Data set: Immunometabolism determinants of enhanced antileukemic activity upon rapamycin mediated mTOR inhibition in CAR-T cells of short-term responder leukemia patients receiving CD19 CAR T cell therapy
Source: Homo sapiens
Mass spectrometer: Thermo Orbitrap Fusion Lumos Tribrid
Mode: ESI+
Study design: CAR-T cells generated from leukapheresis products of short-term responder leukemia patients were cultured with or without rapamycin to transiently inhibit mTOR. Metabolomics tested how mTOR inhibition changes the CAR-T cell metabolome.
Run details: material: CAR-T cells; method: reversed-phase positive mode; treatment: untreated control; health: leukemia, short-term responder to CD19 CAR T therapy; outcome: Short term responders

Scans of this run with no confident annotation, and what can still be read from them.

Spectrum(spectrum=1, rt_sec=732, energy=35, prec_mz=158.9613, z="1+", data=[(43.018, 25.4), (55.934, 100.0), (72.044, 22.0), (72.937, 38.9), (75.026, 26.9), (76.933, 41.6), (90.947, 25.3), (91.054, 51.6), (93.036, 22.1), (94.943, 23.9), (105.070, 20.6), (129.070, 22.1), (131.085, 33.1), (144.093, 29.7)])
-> Probably not a sample metabolite as such: iron adduct ion, FeC3H5NO3+. (p = 0.97)

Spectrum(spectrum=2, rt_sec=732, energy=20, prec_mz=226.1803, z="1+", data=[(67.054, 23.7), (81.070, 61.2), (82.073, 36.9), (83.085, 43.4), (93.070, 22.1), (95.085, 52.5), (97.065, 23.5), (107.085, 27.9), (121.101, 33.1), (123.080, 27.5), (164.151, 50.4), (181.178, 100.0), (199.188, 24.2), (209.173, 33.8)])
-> Tentative composition C13H24NO2+. (p = 0.60).
Peaks: 67.054: C5H7+; 81.070: C6H9+; 83.085: C6H11+; 93.070: C7H9+; 95.085: C7H11+; 97.065: C6H9O+; 107.085: C8H11+; 121.101: C9H13+; 123.080: C8H11O+

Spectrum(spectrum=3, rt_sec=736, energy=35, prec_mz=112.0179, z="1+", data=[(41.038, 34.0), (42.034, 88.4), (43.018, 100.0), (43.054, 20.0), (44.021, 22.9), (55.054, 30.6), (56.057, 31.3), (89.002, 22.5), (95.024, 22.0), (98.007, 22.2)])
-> No confident formula. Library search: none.

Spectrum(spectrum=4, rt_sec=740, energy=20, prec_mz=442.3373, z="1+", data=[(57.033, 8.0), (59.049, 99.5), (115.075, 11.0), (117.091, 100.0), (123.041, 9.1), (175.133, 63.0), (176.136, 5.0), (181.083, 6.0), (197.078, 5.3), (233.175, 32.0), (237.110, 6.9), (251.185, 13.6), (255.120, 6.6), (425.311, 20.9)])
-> Likely PPG (7), CC(O)COC(C)COC(C)COC(C)COC(C)COC(C)COC(C)CO (C21H44O8, [M+NH4]+). (p = 0.83).
Peaks: 57.033: C3H5O+; 59.049: C3H7O+; 115.075: C6H11O2+; 117.091: C6H13O2+; 175.133: C9H19O3+; 233.175: C12H25O4+; 251.185: C12H27O5+; 425.311: C21H45O8+
Structure candidates for C21H44O8 [M+NH4]+, most likely first: 83% PPG (7), CC(O)COC(C)COC(C)COC(C)COC(C)COC(C)COC(C)CO; 3% CC(O)COCC(C)OCC(C)OCC(C)OCC(C)OCC(C)OCC(C)O; 14% not listed

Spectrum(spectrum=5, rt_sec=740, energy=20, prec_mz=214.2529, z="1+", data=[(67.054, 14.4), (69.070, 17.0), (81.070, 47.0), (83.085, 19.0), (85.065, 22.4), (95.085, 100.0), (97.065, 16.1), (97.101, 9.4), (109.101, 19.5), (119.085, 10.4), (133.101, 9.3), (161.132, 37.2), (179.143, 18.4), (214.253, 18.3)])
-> Tentative composition C14H32N+. The spectrum may be mixed.

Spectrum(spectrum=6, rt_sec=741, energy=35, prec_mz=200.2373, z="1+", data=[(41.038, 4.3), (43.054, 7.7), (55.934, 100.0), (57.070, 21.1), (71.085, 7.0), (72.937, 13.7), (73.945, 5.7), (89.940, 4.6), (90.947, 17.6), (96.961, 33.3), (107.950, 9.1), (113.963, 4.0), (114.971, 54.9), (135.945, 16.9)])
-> Likely inorganic or metal-containing ion. (p = 0.80)

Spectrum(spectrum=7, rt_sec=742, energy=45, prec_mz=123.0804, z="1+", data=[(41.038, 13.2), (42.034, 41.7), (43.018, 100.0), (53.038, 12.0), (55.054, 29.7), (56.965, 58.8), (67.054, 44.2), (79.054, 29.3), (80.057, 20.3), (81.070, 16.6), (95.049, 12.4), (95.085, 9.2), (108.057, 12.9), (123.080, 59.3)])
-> C8H11O+; most likely C8H10O as [M+H]+. No structure assigned. (p = 0.75).
Peaks: 41.038: C3H5+; 43.018: C2H3O+; 53.038: C4H5+; 55.054: C4H7+; 67.054: C5H7+; 79.054: C6H7+; 81.070: C6H9+; 95.049: C6H7O+; 95.085: C7H11+; 108.057: C7H8O+•; 123.080: precursor

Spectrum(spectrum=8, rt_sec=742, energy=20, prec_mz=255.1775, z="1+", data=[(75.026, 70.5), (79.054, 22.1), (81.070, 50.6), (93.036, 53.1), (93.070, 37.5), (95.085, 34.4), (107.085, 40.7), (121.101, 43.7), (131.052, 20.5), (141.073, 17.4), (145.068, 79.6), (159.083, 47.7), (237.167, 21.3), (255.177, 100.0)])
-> Precursor loses H2O to 237.167. Formula candidates: C15H27OS+ 0.86. If C15H27OS+: main product ions: 237.167 C15H25S+, 159.083 C8H15OS+, 145.068 C7H13OS+, 141.073 C8H13S+, 131.052 C6H11OS+, 121.101 C9H13+, 107.085 C8H11+, 95.085 C7H11+, 93.070 C7H9+, 93.036 C3H9OS+, 81.070 C6H9+, 79.054 C6H7+, 75.026 C3H7S+. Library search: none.

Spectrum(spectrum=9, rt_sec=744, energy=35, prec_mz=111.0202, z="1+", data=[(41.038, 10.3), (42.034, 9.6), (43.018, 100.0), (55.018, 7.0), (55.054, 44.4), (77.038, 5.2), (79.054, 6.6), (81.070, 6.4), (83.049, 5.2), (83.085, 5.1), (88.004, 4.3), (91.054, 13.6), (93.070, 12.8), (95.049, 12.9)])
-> Fragments with one fitting formula: 55.018 C3H3O+, 43.018 C2H3O+. No confident formula. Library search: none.

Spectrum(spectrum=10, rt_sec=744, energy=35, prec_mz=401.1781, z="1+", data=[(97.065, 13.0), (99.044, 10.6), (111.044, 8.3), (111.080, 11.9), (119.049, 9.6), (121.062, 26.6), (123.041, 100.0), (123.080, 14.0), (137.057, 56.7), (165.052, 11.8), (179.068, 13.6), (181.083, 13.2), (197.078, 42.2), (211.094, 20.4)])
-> Tentative composition C17H30NaO9+. (p = 0.59).
Peaks: 97.065: C6H9O+; 99.044: C5H7O2+; 111.044: C6H7O2+; 111.080: C7H11O+; 119.049: C8H7O+; 121.062: C6H10NaO+; 123.041: C5H8NaO2+; 123.080: C8H11O+; 137.057: C6H10NaO2+; 165.052: C7H10NaO3+; 179.068: C8H12NaO3+; 181.083: C8H14NaO3+; 197.078: C8H14NaO4+; 211.094: C9H16NaO4+

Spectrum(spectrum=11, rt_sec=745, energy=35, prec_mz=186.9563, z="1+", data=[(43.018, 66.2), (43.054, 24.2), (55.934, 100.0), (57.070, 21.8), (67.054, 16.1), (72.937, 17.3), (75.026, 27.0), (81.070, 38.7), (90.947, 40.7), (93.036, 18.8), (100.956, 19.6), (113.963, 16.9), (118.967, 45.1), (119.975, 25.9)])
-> Probably not a sample metabolite as such: iron adduct ion, FeC4H5NO4+. (p = 0.92)

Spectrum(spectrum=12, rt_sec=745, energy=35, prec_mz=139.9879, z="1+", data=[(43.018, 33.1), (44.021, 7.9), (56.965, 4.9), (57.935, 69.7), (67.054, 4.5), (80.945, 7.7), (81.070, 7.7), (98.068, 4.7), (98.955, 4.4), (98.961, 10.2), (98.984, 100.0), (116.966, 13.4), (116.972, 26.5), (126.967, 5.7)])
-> Likely inorganic or metal-containing ion. A better scan would help confirm this. (p = 0.78)

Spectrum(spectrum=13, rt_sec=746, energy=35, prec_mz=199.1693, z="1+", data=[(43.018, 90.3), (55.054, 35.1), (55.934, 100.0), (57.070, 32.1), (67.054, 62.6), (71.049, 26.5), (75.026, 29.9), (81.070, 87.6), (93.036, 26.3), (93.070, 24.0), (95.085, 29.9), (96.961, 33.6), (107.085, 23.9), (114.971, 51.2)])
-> C12H23O2+; most likely C12H22O2 as [M+H]+. No structure assigned. (p = 0.96).
Peaks: 43.018: C2H3O+; 55.054: C4H7+; 57.070: C4H9+; 67.054: C5H7+; 71.049: C4H7O+; 81.070: C6H9+; 93.070: C7H9+; 95.085: C7H11+; 107.085: C8H11+

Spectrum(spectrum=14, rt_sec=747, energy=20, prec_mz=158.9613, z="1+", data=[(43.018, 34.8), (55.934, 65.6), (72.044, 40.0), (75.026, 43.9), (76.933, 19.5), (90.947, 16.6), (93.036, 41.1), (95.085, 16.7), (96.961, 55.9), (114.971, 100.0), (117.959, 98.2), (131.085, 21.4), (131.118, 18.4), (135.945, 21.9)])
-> Likely inorganic or metal-containing ion. (p = 0.80)

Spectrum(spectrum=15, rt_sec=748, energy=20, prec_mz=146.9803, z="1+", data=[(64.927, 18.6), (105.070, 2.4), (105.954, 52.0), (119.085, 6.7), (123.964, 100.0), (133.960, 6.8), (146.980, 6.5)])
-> Likely inorganic or metal-containing ion. (p = 0.80)

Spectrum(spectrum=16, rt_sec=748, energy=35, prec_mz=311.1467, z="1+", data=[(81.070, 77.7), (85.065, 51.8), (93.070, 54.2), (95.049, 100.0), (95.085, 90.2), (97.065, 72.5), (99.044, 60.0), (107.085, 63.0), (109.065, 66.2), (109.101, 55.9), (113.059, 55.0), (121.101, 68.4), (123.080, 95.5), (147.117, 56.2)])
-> Tentative composition C14H24NaO6+. This spectrum alone may not be enough to confirm it. (p = 0.66) The spectrum may be mixed.
Peaks: 81.070: C6H9+; 85.065: C5H9O+; 93.070: C7H9+; 95.049: C6H7O+; 95.085: C7H11+; 97.065: C6H9O+; 99.044: C5H7O2+; 107.085: C8H11+; 109.065: C7H9O+; 109.101: C8H13+; 113.059: C6H9O2+; 121.101: C9H13+; 123.080: C8H11O+; 147.117: C11H15+

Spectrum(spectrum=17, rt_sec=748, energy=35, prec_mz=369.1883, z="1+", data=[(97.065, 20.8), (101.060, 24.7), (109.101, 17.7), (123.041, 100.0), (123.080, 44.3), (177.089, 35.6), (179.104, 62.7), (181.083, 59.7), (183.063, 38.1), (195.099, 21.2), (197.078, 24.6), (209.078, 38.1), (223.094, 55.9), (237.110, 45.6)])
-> C17H30NaO7+; most likely C17H30O7 as [M+Na]+. No structure assigned. (p = 0.87).
Peaks: 97.065: C6H9O+; 101.060: C5H9O2+; 109.101: C8H13+; 123.041: C5H8NaO2+; 123.080: C8H11O+; 177.089: C9H14NaO2+; 179.104: C9H16NaO2+; 181.083: C8H14NaO3+; 183.063: C7H12NaO4+; 195.099: C9H16NaO3+; 197.078: C8H14NaO4+; 209.078: C9H14NaO4+; 223.094: C10H16NaO4+; 237.110: C11H18NaO4+

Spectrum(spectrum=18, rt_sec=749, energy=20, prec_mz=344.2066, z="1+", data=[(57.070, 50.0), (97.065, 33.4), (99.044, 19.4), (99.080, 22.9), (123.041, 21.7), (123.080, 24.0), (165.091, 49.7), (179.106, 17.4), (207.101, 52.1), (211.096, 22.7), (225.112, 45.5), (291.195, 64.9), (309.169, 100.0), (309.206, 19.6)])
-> C17H30NO6+; most likely C17H26O6 as [M+NH4]+. No structure assigned. (p = 0.85).
Peaks: 57.070: C4H9+; 97.065: C6H9O+; 99.044: C5H7O2+; 99.080: C6H11O+; 123.080: C8H11O+; 165.091: C10H13O2+; 179.106: C11H15O2+; 211.096: C11H15O4+; 225.112: C12H17O4+; 309.169: C17H25O5+

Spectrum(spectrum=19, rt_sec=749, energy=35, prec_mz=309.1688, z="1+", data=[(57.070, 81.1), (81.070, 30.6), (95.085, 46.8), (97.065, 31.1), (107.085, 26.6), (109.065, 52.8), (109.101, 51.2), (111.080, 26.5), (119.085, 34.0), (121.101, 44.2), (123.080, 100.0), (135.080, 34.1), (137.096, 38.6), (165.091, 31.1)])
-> Formula candidates: C17H25O5+ 0.57. Top candidate: [M+H]+ of C17H24O5. If C17H25O5+: main product ions: 165.091 C10H13O2+, 137.096 C9H13O+, 135.080 C9H11O+, 123.080 C8H11O+, 121.101 C9H13+, 119.085 C9H11+, 111.080 C7H11O+, 109.101 C8H13+, 109.065 C7H9O+, 107.085 C8H11+, 97.065 C6H9O+, 95.085 C7H11+, 81.070 C6H9+, 57.070 C4H9+. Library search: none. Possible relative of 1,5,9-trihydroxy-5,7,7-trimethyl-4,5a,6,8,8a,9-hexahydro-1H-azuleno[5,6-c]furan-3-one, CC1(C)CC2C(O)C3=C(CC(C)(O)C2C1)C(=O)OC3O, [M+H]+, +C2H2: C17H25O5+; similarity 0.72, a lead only. The spectrum may be mixed.

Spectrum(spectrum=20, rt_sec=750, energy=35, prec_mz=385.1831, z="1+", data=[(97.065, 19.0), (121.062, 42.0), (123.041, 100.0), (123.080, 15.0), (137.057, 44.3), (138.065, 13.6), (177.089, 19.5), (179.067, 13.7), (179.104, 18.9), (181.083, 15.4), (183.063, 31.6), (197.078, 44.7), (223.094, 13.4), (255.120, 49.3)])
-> Tentative composition C17H30NaO8+. (p = 0.62).
Peaks: 97.065: C6H9O+; 121.062: C6H10NaO+; 123.041: C5H8NaO2+; 123.080: C8H11O+; 137.057: C6H10NaO2+; 177.089: C9H14NaO2+; 179.067: C8H12NaO3+; 179.104: C9H16NaO2+; 181.083: C8H14NaO3+; 183.063: C7H12NaO4+; 197.078: C8H14NaO4+; 223.094: C10H16NaO4+; 255.120: C11H20NaO5+

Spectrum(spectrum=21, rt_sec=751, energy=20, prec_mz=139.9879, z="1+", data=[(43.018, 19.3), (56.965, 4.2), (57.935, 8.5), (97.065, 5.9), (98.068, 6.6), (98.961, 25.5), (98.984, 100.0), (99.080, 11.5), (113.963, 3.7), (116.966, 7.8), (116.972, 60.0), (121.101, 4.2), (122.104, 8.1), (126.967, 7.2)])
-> Likely inorganic or metal-containing ion. (p = 0.80)

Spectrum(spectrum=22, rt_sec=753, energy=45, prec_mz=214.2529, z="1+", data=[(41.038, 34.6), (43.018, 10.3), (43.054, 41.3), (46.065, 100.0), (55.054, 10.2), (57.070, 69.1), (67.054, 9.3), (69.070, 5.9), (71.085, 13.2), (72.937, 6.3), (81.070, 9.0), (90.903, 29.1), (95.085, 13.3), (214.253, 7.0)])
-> Tentatively N,N-Dimethyldodecylamine, CCCCCCCCCCCCN(C)C or a related isomer (C14H31N, [M+H]+). Likely class: Organonitrogen compounds. (p = 0.65).
Peaks: 41.038: C3H5+; 43.054: C3H7+; 46.065: C2H8N+; 55.054: C4H7+; 57.070: C4H9+; 69.070: C5H9+; 71.085: C5H11+; 214.253: precursor
Structure candidates for C14H31N [M+H]+, most likely first: 65% N,N-Dimethyldodecylamine, CCCCCCCCCCCCN(C)C; 35% not listed

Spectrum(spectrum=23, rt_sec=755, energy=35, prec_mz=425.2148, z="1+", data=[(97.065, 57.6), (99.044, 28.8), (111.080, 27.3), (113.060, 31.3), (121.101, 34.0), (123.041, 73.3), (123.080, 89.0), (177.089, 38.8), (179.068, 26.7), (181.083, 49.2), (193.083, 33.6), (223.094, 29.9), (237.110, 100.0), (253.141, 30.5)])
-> C20H34NaO8+; most likely C20H34O8 as [M+Na]+. No structure assigned. (p = 0.71).
Peaks: 97.065: C6H9O+; 99.044: C5H7O2+; 111.080: C7H11O+; 113.060: C6H9O2+; 121.101: C9H13+; 123.041: C5H8NaO2+; 123.080: C8H11O+; 177.089: C9H14NaO2+; 179.068: C8H12NaO3+; 181.083: C8H14NaO3+; 193.083: C9H14NaO3+; 223.094: C10H16NaO4+; 237.110: C11H18NaO4+; 253.141: C12H22NaO4+

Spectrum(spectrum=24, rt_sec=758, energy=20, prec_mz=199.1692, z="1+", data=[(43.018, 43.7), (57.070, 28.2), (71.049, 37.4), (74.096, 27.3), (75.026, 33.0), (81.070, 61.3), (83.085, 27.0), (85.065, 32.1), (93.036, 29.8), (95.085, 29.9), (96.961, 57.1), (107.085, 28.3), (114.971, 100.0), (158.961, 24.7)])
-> C12H23O2+; most likely C12H22O2 as [M+H]+. No structure assigned. (p = 0.99).
Peaks: 43.018: C2H3O+; 57.070: C4H9+; 71.049: C4H7O+; 81.070: C6H9+; 83.085: C6H11+; 85.065: C5H9O+; 95.085: C7H11+; 107.085: C8H11+

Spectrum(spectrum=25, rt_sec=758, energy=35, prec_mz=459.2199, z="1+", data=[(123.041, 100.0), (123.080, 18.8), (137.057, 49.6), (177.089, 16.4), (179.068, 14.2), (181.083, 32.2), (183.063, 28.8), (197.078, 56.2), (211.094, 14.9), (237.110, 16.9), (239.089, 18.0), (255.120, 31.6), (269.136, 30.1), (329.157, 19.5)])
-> Probably not a sample metabolite as such: magnesium adduct ion, MgC16H38N3O8Cl+. (p = 0.57)

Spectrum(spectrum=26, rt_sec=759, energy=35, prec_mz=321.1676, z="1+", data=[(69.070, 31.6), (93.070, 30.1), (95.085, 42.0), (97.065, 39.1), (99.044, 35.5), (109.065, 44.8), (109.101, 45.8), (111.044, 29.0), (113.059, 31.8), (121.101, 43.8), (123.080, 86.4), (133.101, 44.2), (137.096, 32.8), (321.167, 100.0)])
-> Tentative composition C16H26NaO5+. Another ion of the same compound would help confirm this. (p = 0.82).
Peaks: 69.070: C5H9+; 93.070: C7H9+; 95.085: C7H11+; 97.065: C6H9O+; 99.044: C5H7O2+; 109.065: C7H9O+; 109.101: C8H13+; 111.044: C6H7O2+; 113.059: C6H9O2+; 121.101: C9H13+; 123.080: C8H11O+; 133.101: C10H13+; 137.096: C9H13O+; 321.167: precursor

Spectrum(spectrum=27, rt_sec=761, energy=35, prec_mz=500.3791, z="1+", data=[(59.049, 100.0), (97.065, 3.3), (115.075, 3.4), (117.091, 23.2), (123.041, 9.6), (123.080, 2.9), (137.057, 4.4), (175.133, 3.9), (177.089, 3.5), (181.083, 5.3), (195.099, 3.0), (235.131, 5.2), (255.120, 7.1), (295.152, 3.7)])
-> Likely PPG (8), CC(O)COC(C)COC(C)COC(C)COC(C)COC(C)COC(C)COC(C)CO (C24H50O9, [M+NH4]+). (p = 0.86).
Peaks: 59.049: C3H7O+; 117.091: C6H13O2+
Structure candidates for C24H50O9 [M+NH4]+, most likely first: 86% PPG (8), CC(O)COC(C)COC(C)COC(C)COC(C)COC(C)COC(C)COC(C)CO; 14% not listed

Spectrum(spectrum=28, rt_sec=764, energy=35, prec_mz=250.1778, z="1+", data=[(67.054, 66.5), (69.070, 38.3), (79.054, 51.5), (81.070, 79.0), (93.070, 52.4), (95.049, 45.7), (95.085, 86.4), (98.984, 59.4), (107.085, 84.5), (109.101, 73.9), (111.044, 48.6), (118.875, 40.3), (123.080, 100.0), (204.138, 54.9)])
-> Tentatively 1-(heptan-2-ylamino)cyclopentane-1-carboxylic acid, CCCCCC(C)NC1(C(=O)O)CCCC1 or a related isomer (C13H25NO2, [M+Na]+). Another ion of the same compound would help confirm this. (p = 0.60).
Peaks: 67.054: C5H7+; 69.070: C5H9+; 79.054: C6H7+; 81.070: C6H9+; 93.070: C7H9+; 95.049: C6H7O+; 95.085: C7H11+; 107.085: C8H11+; 109.101: C8H13+; 111.044: C6H7O2+; 123.080: C8H11O+

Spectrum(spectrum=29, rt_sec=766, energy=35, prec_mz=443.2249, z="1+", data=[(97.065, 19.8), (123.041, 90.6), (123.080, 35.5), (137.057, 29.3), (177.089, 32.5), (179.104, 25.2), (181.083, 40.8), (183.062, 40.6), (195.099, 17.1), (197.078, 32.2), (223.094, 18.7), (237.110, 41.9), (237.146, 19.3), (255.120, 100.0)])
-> C20H36NaO9+; most likely C20H36O9 as [M+Na]+. No structure assigned. (p = 0.73).
Peaks: 97.065: C6H9O+; 123.041: C5H8NaO2+; 123.080: C8H11O+; 137.057: C6H10NaO2+; 177.089: C9H14NaO2+; 179.104: C9H16NaO2+; 181.083: C8H14NaO3+; 183.062: C7H12NaO4+; 195.099: C9H16NaO3+; 197.078: C8H14NaO4+; 223.094: C10H16NaO4+; 237.110: C11H18NaO4+; 237.146: C12H22NaO3+; 255.120: C11H20NaO5+
